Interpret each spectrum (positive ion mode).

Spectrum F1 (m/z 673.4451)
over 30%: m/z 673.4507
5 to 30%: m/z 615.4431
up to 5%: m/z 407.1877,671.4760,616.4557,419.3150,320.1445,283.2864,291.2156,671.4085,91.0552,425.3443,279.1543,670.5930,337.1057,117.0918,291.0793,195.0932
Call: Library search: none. No formula scored well. Low-mass fragments fit 117.0918 C6H13O2+, 91.0552 C7H7+. Retention 8.1 min.

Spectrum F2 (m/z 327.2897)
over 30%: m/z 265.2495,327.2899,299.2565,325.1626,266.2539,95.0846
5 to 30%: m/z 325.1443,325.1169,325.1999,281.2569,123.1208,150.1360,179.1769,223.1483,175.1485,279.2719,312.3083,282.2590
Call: Composition C20H39O3+; not identified further. This scan alone may not settle the call. Much of the strong signal is not assigned to this ion. Retention 7.9 min.

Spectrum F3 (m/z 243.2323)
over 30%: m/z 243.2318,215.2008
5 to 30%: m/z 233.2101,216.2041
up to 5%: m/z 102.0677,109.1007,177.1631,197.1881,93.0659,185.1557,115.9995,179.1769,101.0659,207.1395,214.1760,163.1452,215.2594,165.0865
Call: Likely formula C15H30O2 ([M+H]+, ion C15H31O2+). Likely class: Fatty Acyls. This scan alone may not settle the call. Retention 7.9 min.
Chance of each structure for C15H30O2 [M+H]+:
Methyl tetradecanoate, CCCCCCCCCCCCCC(=O)OC (19%)
Ethyl tridecanoate, CCCCCCCCCCCCC(=O)OCC (7%)
propionyl dodecanoate, CCCCCCCCCCCC(=O)OCCC (3%)
none of these (71%)
Peaks:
243.2318 = C15H31O2+ precursor
215.2008 = C13H27O2+ (C2H4 lost)
177.1631 = C13H21+ (C2H10O2 lost)
109.1007 = C8H13+

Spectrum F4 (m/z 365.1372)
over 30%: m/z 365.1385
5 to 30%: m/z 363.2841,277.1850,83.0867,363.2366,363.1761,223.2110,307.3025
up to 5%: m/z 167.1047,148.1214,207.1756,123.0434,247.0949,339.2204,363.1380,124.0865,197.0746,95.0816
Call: Best ion formula, uncertain: C20H22NaO5+. This scan alone may not settle the call. Retention 7.8 min.

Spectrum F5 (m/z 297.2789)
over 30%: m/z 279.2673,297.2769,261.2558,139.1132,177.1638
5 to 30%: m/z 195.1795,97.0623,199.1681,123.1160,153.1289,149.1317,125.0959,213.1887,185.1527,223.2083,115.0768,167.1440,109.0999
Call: Composition C19H37O2+; not identified further. Retention 8.0 min.

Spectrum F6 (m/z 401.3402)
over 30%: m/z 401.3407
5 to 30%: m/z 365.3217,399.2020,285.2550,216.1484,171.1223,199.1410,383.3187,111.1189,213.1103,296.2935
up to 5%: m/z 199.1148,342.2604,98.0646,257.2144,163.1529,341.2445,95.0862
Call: Best ion formula, uncertain: C27H45O2+. Retention 8.2 min.

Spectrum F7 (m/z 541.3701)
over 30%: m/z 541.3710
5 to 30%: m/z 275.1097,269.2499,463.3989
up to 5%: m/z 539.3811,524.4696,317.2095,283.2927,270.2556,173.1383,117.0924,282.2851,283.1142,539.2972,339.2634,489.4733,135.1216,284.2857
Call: Best ion formula, uncertain: C28H54NaO8+. This scan alone may not settle the call. Retention 8.1 min.

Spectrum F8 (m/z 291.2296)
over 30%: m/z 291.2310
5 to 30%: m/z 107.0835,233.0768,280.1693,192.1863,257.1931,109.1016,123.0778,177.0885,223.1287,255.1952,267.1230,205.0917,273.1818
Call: Composition C17H32NaO2+; not identified further. Another ion of the same compound would help confirm this. Retention 8.1 min.

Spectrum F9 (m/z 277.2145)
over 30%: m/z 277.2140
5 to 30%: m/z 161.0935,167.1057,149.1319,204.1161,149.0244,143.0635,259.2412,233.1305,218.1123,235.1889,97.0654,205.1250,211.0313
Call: Composition C16H30NaO2+; not identified further. Another ion of the same compound would help confirm this. Retention 7.9 min.

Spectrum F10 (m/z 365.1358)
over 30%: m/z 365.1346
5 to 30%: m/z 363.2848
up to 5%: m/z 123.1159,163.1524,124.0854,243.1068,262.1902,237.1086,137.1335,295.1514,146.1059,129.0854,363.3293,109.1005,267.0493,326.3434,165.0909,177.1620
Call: Best ion formula, uncertain: C20H22NaO5+. This scan alone may not settle the call. Retention 8.2 min.

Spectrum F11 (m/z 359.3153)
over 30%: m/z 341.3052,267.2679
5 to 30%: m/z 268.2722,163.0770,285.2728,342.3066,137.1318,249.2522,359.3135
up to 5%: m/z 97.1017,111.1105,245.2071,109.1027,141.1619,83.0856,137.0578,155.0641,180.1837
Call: Likely formula C21H42O4 ([M+H]+, ion C21H43O4+). This scan alone may not settle the call. Retention 7.9 min.
Peaks:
359.3135 = C21H43O4+ precursor
341.3052 = C21H41O3+ (H2O lost)
267.2679 = C18H35O+ (C3H8O3 lost)
137.1318 = C10H17+
97.1017 = C7H13+

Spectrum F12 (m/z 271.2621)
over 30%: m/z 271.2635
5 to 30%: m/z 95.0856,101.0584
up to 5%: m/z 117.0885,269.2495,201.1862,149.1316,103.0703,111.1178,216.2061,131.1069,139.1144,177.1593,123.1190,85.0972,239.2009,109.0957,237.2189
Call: Likely Methyl hexadecanoate, CCCCCCCCCCCCCCCC(=O)OC or a close isomer (C17H34O2, [M+H]+). Retention 7.8 min.

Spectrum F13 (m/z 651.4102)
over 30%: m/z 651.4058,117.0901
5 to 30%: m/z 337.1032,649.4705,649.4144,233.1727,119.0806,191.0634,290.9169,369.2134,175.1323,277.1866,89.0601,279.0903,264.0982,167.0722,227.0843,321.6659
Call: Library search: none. No formula scored well. Low-mass fragments fit 119.0806 C4H11N2O2+, 89.0601 C4H9O2+. Retention 8.0 min.

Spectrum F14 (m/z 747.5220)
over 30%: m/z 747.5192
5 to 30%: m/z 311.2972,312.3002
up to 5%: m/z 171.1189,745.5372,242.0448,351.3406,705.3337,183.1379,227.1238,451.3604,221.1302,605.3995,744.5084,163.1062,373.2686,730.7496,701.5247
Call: Best ion formula, uncertain: C38H76NaO12+. This scan alone may not settle the call. Retention 8.2 min.

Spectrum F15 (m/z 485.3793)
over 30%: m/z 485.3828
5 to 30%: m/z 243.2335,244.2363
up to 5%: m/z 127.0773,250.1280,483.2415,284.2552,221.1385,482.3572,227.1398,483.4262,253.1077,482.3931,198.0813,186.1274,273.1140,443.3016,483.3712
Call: Likely formula C26H54O6 ([M+Na]+, ion C26H54NaO6+). Another ion of the same compound would help confirm this. Retention 8.0 min.
Peaks:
485.3828 = C26H54NaO6+ precursor
243.2335 = C15H31O2+

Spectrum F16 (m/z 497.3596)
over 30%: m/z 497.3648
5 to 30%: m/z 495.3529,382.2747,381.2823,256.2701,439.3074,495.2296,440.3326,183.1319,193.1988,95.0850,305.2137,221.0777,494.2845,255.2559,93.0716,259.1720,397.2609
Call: Composition C30H50NaO4+; not identified further. This scan alone may not settle the call. Retention 7.9 min.

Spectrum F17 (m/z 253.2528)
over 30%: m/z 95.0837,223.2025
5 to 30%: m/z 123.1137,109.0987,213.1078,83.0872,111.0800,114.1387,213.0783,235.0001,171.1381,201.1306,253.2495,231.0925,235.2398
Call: Composition C17H33O+; not identified further. This scan alone may not settle the call. Much of the strong signal is not assigned to this ion. Retention 7.9 min.

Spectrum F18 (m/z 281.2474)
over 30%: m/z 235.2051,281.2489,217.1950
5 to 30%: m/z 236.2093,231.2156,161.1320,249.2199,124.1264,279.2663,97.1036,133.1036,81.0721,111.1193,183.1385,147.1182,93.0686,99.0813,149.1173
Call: A weak lead: FA 16:2 ethyl ester, C18H32O2, [M+H]+. Retention 8.0 min.
Peaks:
281.2489 = C18H33O2+ precursor
249.2199 = C17H29O+ (CH4O lost)
235.2051 = C16H27O+ (C2H6O lost)
217.1950 = C16H25+ (C2H8O2 lost)
183.1385 = C11H19O2+ (C7H14 lost)
147.1182 = C11H15+
99.0813 = C6H11O+

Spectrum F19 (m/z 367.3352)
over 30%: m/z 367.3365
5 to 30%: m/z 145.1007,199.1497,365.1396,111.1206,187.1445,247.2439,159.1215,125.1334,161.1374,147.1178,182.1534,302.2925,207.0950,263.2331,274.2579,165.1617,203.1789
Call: Best ion formula, uncertain: C27H43+. Retention 8.0 min.

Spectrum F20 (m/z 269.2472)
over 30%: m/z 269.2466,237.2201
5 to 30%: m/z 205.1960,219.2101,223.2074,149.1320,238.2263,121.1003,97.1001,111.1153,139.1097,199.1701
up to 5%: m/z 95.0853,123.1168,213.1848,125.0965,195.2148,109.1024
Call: A weak lead: FA 16:1 methyl ester, C17H32O2, [M+H]+. Retention 8.1 min.
Peaks:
269.2466 = C17H33O2+ precursor
237.2201 = C16H29O+ (CH4O lost)
223.2074 = C15H27O+ (C2H6O lost)
219.2101 = C16H27+ (CH6O2 lost)
213.1848 = C13H25O2+ (C4H8 lost)
205.1960 = C15H25+ (C2H8O2 lost)
199.1701 = C12H23O2+ (C5H10 lost)
125.0965 = C8H13O+
123.1168 = C9H15+
121.1003 = C9H13+
109.1024 = C8H13+
97.1001 = C7H13+
95.0853 = C7H11+

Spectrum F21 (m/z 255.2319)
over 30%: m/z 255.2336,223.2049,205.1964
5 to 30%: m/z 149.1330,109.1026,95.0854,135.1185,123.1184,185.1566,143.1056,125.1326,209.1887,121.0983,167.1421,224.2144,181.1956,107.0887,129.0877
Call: A weak lead: FA 15:1 methyl ester, C16H30O2, [M+H]+. Retention 7.8 min.
Peaks:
255.2336 = C16H31O2+ precursor
223.2049 = C15H27O+ (CH4O lost)
209.1887 = C14H25O+ (C2H6O lost)
205.1964 = C15H25+ (CH6O2 lost)
181.1956 = C13H25+ (C3H6O2 lost)
167.1421 = C11H19O+ (C5H12O lost)
143.1056 = C8H15O2+
125.1326 = C9H17+
109.1026 = C8H13+
95.0854 = C7H11+

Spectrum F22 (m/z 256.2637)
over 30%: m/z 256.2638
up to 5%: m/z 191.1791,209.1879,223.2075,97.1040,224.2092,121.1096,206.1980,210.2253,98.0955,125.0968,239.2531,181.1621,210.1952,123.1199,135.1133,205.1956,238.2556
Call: Best ion formula, uncertain: C16H34NO+. This scan alone may not settle the call. Retention 7.9 min.

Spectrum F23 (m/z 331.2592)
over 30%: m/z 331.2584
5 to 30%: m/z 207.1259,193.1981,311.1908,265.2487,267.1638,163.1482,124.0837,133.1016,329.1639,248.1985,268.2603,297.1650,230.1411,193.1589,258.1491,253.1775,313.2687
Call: Composition C20H36NaO2+; not identified further. Another ion of the same compound would help confirm this. Retention 8.0 min.

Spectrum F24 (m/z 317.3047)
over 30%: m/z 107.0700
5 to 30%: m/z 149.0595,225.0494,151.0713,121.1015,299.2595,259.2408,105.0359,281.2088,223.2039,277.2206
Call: Best ion formula, uncertain: C19H41O3+. This scan alone may not settle the call. Retention 7.8 min.
Peaks:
121.1015 = C9H13+
107.0700 = C4H11O3+

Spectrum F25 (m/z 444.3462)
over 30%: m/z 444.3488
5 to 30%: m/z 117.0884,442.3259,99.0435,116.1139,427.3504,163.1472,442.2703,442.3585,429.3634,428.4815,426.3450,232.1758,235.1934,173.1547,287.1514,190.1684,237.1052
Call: Best ion formula, uncertain: C28H46NO3+. Retention 7.9 min.

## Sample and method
Source: Homo sapiens
Mass spectrometer: maXis
Study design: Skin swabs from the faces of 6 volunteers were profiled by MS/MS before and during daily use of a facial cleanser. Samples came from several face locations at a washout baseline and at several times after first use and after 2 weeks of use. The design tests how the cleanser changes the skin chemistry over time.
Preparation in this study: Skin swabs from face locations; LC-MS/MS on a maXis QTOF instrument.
Sample metadata: time: day 1, 4 hours after first use; treatment: Colgate facial cleanser; material: facial skin swab
Study: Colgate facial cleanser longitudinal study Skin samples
